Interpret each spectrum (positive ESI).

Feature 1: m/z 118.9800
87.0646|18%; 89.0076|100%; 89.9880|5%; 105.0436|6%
Likely inorganic or metal-containing ion. This scan alone may not settle the call. Elutes at 647 s.

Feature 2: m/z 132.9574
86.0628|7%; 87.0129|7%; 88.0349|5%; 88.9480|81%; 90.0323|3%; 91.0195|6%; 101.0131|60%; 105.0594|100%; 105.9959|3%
Likely inorganic or metal-containing ion. This scan alone may not settle the call. Elutes at 646 s.

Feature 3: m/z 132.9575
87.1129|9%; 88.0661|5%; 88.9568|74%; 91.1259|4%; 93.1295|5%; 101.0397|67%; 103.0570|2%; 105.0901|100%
Likely inorganic or metal-containing ion. This scan alone may not settle the call. Elutes at 647 s.

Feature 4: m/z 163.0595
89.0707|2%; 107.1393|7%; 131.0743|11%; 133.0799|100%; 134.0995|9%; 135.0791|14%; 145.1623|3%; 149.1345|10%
Best ion formula, uncertain: C6H11O5+. This scan alone may not settle the call. Some main peaks are unassigned, so the spectrum may be mixed. Elutes at 646 s.

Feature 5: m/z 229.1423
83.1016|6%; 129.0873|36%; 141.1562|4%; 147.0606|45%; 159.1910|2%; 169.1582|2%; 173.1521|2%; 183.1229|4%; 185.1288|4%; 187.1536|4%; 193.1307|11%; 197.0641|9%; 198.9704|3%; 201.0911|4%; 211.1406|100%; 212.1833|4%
Best ion formula, uncertain: C12H21O4+. This scan alone may not settle the call. Some main peaks are unassigned, so the spectrum may be mixed. Elutes at 647 s.

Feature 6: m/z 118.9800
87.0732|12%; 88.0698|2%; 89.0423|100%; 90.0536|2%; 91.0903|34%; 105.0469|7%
Likely inorganic or metal-containing ion. This scan alone may not settle the call. Elutes at 648 s.

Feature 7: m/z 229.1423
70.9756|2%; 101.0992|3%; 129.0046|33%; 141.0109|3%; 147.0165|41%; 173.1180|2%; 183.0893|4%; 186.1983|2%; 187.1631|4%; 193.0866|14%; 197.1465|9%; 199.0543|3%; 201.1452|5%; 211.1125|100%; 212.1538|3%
Best ion formula, uncertain: C12H21O4+. This scan alone may not settle the call. Some main peaks are unassigned, so the spectrum may be mixed. Elutes at 646 s.

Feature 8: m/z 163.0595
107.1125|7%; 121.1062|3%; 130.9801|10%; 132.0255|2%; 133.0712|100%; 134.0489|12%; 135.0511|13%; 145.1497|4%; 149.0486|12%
Best ion formula, uncertain: C6H11O5+. This scan alone may not settle the call. Some main peaks are unassigned, so the spectrum may be mixed. Elutes at 647 s.

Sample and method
Organism: Homo sapiens
Instrument: LTQ Orbitrap Velos (Thermo Scientific)
This injection: material: maternal plasma
Project: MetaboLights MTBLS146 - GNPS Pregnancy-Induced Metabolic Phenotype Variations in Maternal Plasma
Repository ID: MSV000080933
